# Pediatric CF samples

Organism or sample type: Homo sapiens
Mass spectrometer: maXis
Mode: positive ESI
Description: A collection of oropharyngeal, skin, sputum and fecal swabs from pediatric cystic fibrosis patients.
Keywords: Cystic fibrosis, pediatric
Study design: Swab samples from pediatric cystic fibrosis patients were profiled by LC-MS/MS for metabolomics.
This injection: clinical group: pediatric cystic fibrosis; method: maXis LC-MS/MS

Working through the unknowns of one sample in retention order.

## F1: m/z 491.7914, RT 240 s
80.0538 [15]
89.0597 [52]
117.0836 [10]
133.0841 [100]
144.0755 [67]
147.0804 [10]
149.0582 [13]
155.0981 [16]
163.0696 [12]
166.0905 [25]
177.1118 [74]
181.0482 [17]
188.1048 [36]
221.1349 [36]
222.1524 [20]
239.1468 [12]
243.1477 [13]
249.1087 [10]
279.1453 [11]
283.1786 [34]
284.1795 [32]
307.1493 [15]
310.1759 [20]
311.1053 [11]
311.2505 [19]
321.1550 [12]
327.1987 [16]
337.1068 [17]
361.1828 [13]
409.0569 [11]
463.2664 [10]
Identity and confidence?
Fragments with one fitting formula: 144.0755 C5H10N3O2+, 89.0597 C4H9O2+.

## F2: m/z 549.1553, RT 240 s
131.0669 [3]
161.0116 [2]
193.0762 [2]
233.0775 [14] <C11H14NaO4+>
233.1107 [9]
240.1132 [2]
265.1358 [2]
267.1180 [2]
337.1026 [100] <C18H18NaO5+>
337.1542 [4]
338.1076 [20]
339.1083 [3]
365.0828 [3]
365.1347 [23] <C20H22NaO5+>
366.1366 [3]
372.0317 [3]
396.0566 [2]
403.2095 [2]
516.7788 [4]
546.2764 [2]
547.3072 [3]
549.1559 [22] <precursor>
Which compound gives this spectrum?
Tentatively COc1cc(C(=O)OCC2OC(Oc3cc(OC)c(OC)c(OC)c3)C(O)C(O)C2O)cc(OC)c1O or a related isomer (C24H30O13, [M+Na]+). Likely class: Tannins. Another ion of the same compound would help confirm this.

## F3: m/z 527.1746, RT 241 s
110.0357 [2]
125.0576 [2]
153.0544 [15] <C8H9O3+>
181.0484 [100] <C9H9O4+>
182.0522 [16]
183.0540 [2]
185.0791 [19]
186.0839 [5]
199.0541 [3]
239.1451 [2]
247.0865 [2]
325.0915 [7] <C15H17O8+>
326.0959 [3]
Which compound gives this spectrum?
Ion C24H31O13+, likely [M+H]+ of C24H30O13; structure open. This scan alone may not settle the call.
Ranked candidates for C24H30O13 [M+H]+: 0.16 COc1cc(C(=O)OCC2OC(Oc3cc(OC)c(OC)c(OC)c3)C(O)C(O)C2O)cc(OC)c1O | 0.84 something else

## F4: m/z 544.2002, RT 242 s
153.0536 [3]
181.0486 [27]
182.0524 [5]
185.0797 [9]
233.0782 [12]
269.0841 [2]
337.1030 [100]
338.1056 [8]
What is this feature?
Ion formula C24H34NO13+; adduct and structure open.

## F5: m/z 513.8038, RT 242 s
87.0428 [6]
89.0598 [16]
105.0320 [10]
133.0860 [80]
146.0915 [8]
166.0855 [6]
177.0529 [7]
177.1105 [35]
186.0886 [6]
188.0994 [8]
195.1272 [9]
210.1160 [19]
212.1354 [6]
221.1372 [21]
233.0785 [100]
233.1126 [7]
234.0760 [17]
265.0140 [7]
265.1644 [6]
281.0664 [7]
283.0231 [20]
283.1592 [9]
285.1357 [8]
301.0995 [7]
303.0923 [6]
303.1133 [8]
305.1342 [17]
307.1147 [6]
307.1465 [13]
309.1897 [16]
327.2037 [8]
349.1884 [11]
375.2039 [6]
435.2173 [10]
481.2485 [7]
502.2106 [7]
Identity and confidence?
Fragments with one fitting formula: 146.0915 C5H12N3O2+, 133.0860 C6H13O3+, 89.0598 C4H9O2+.

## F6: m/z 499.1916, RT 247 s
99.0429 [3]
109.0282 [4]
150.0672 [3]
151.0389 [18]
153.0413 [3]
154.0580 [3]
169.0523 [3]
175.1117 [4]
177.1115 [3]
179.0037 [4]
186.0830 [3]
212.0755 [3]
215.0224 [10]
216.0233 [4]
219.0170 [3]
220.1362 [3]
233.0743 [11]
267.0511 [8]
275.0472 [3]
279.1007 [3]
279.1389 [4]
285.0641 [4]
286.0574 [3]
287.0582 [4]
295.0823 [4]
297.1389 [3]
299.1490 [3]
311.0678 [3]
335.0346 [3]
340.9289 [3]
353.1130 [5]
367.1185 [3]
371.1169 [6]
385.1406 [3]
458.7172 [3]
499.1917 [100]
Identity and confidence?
Best ion formula, uncertain: C25H32NaO9+. Another ion of the same compound would help confirm this.

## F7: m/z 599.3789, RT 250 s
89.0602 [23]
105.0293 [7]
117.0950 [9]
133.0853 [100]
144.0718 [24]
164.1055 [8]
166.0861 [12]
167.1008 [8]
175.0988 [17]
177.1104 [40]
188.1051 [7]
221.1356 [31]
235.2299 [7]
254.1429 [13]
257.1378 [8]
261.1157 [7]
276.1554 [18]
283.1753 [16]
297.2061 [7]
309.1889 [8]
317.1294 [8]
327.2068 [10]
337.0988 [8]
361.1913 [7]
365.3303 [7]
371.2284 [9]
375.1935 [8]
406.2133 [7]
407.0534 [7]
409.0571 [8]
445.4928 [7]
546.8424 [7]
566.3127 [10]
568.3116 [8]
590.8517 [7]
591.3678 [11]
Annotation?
Best ion formula, uncertain: C32H55O10+. This scan alone may not settle the call.

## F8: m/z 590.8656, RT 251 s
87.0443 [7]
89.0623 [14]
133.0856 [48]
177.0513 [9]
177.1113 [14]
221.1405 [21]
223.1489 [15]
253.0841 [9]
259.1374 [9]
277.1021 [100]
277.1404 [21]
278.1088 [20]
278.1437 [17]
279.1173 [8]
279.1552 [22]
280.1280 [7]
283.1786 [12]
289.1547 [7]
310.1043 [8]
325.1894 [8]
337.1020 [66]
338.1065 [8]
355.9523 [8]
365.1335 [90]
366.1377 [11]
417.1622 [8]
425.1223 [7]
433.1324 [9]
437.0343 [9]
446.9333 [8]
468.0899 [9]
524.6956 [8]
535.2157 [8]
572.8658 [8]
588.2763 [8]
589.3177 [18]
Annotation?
Fragments with one fitting formula: 133.0856 C6H13O3+, 87.0443 C4H7O2+.

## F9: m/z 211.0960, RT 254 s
57.0668 [4]
77.0496 [5]
91.0523 [5]
97.9819 [6]
102.0451 [4]
105.0336 [100] <C7H5O+ benzoyl>
105.0689 [4]
106.0367 [8]
107.0856 [4]
109.9978 [6]
128.0644 [4]
137.0418 [3]
137.0937 [4]
137.1164 [5]
149.0614 [45]
150.0648 [5]
151.0660 [4]
177.0478 [3]
191.0560 [5]
194.9509 [4]
199.0199 [5]
199.0426 [6]
201.0173 [5]
203.0626 [5]
209.0654 [17]
Identity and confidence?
[M+H]+ of C11H14O4, probably 2-(2-Hydroxyethoxy)ethyl benzoate, O=C(OCCOCCO)c1ccccc1. Likely class: Benzene and substituted derivatives. This scan alone may not settle the call.
Ranked candidates for C11H14O4 [M+H]+: 0.71 2-(2-Hydroxyethoxy)ethyl benzoate, O=C(OCCOCCO)c1ccccc1 | 0.29 something else

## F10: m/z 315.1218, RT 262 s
105.0339 [100] <C7H5O+>
106.0383 [8]
149.0591 [92] <C9H9O2+>
150.0625 [12]
207.0977 [2]
What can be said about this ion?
Tentatively Diethylene glycol dibenzoate, O=C(OCCOCCOC(=O)c1ccccc1)c1ccccc1 or a related isomer (C18H18O5, [M+H]+). This scan alone may not settle the call.
Ranked candidates for C18H18O5 [M+H]+: 0.39 Diethylene glycol dibenzoate, O=C(OCCOCCOC(=O)c1ccccc1)c1ccccc1 | 0.07 2-[2-(2-benzoyloxyethoxy)ethyl]benzoic acid, O=C(OCCOCCc1ccccc1C(=O)O)c1ccccc1 | 0.54 something else

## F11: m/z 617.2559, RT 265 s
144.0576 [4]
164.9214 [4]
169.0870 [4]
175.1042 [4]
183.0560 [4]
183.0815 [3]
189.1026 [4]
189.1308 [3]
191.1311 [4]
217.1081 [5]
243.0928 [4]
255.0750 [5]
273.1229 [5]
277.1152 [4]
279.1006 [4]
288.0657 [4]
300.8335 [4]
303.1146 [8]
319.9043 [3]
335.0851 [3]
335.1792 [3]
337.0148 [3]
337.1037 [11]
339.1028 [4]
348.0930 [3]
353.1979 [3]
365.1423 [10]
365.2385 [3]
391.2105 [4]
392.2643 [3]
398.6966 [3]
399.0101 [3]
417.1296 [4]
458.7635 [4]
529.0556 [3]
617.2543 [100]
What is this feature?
Best ion formula, uncertain: C30H42NaO12+. This scan alone may not settle the call.

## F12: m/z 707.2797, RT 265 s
93.0703 [9] <C7H9+>
105.0702 [3]
107.0525 [3]
121.0652 [3]
123.0816 [5]
133.0737 [4]
133.0999 [4] <C10H13+>
139.0755 [3]
141.0693 [4]
150.1350 [3]
154.0619 [3]
177.1253 [3]
191.1022 [3]
195.0964 [3]
199.0432 [3]
213.1062 [3]
221.1351 [3]
233.1131 [4]
237.1057 [3]
256.2587 [4]
291.1596 [3]
302.9390 [4]
337.1049 [4]
351.2169 [3]
365.1338 [100] <C20H22NaO5+>
365.1979 [13]
365.3776 [3]
366.1381 [27]
369.2050 [4] <C23H29O4+>
393.2301 [5]
403.2467 [3]
409.0609 [3]
500.3276 [3]
516.7770 [3]
533.0527 [3]
622.9107 [3]
Annotation?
Best ion formula, uncertain: C40H44NaO10+.

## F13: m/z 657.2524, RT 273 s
91.0532 [5] <C7H7+>
108.0873 [5]
123.0390 [7]
131.0821 [7]
149.0587 [9] <C9H9O2+>
151.0751 [5] <C9H11O2+>
157.0623 [7]
181.0494 [100] <C9H9O4+>
182.0540 [16]
191.0750 [5]
195.0267 [8]
199.0633 [5]
201.1411 [7]
215.0972 [5]
220.0809 [5]
239.1277 [6] <C13H19O4+>
274.1338 [7]
287.1268 [5] <C17H19O4+>
311.0693 [5] <C21H11O3+>
337.1036 [19]
338.1118 [15]
339.1120 [8]
340.1134 [9]
342.2719 [5]
343.1012 [15] <C15H19O9+>
344.1003 [7]
345.1833 [6] <C24H25O2+>
355.1078 [5]
365.1354 [9] <C22H21O5+>
385.1402 [5]
445.2309 [6]
449.1196 [6] <C25H21O8+>
487.5720 [5]
539.2146 [5]
554.2227 [5]
558.2375 [7]
Annotation?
Best ion formula, uncertain: C34H41O13+.

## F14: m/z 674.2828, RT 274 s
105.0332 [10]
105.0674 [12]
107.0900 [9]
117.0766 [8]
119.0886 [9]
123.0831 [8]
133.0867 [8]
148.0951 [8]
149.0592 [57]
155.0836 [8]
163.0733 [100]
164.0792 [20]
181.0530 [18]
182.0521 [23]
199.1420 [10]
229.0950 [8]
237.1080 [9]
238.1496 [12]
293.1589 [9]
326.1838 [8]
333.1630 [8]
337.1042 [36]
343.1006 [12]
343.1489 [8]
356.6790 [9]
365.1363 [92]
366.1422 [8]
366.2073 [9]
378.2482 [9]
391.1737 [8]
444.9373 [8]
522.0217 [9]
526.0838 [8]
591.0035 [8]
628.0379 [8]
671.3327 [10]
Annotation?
Best ion formula, uncertain: C34H44NO13+. Another ion of the same compound would help confirm this.

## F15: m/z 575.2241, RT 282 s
233.0810 [2]
261.1092 [29] <C13H18NaO4+>
262.1102 [4]
337.1039 [100] <C18H18NaO5+>
338.1067 [19]
339.1087 [4]
365.1341 [18] <C20H22NaO5+>
366.1371 [5]
Identity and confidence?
Ion C31H36NaO9+, likely [M+Na]+ of C31H36O9; structure open.

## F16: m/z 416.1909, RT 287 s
99.0441 [14] <C5H7O2+>
105.0331 [45] <C7H5O+>
106.0394 [6]
116.9843 [4]
135.0789 [5]
147.0807 [5] <C10H11O+>
149.0589 [100] <C9H9O2+>
149.0921 [6]
150.0638 [17]
158.9016 [4]
160.9875 [6]
163.0799 [5]
165.0739 [6]
176.9031 [5]
178.9987 [6]
179.9958 [4]
187.0806 [5]
193.0874 [4]
199.0772 [4]
201.1302 [4]
205.0107 [6]
208.9340 [4]
209.0703 [5]
215.0180 [6] <C8H7O7+>
233.0291 [5] <C8H9O8+>
234.1039 [4]
243.1258 [6]
260.0712 [5]
266.1173 [6] <C17H16NO2+>
284.9855 [6]
296.1014 [4]
313.0918 [4] <C14H17O8+>
324.0853 [4]
342.1093 [5]
381.0627 [4]
401.2183 [4]
What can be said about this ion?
Best ion formula, uncertain: C19H30NO9+. This scan alone may not settle the call.
Ranked candidates for C19H26O9 [M+NH4]+: 0.12 O=C(O)CCC(=O)OCCOCCOCCOCCOC(=O)c1ccccc1 (in silico) | 0.88 something else
